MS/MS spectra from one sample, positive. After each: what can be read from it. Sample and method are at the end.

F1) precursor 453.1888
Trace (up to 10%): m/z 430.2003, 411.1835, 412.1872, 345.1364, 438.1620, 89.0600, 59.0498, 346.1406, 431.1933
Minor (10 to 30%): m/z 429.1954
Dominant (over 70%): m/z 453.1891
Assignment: Small ions: 89.0600 C4H9O2+, 59.0498 C3H7O+. Formula: undetermined. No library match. tR 12.6 min.

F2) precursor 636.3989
Trace (up to 10%): m/z 177.1124 [C8H17O4+], 539.4142 [C28H59O9+ loss of H3NO3S], 257.2480 [C16H33O2+], 117.0912 [C6H13O2+], 301.2751 [C18H37O3+], 73.0651 [C4H9O+], 530.9288, 324.8258, 356.2830, 162.1526, 169.0118, 61.9193
Minor (10 to 30%): m/z 57.0704 [C4H9+], 71.0858 [C5H11+], 85.1014 [C6H13+]
Major (30 to 70%): m/z 133.0861 [C6H13O3+]
Dominant (over 70%): m/z 89.0599 [C4H9O2+]
Assignment: Likely formula C28H58O12S ([M+NH4]+, ion C28H62NO12S+). Likely class: Organic sulfuric acids and derivatives. (p = 0.82). tR 12.4 min.
Candidates for C28H58O12S [M+NH4]+, with the chance of each: 0.50 CCCCCCCCCCCCOCCOCCOCCOCCOCCOCCOCCOCCOS(=O)(=O)O; 0.50 other

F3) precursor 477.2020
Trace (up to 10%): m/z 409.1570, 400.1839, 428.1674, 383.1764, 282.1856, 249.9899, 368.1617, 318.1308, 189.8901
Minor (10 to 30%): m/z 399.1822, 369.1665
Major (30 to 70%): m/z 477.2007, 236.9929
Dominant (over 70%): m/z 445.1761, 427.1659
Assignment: Precursor loses CH4O to 445.1761. Tentative formulas, best first: C19H33N4O8S+ (score 0.09, explains 86%). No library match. tR 12.7 min.

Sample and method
Mass spectrometer: Q-Exactive plus
Material: NIH standard mixture
Run type: standard
Method: MS1 resolution 35K, TOP4
Dose: concentration level 1
Title: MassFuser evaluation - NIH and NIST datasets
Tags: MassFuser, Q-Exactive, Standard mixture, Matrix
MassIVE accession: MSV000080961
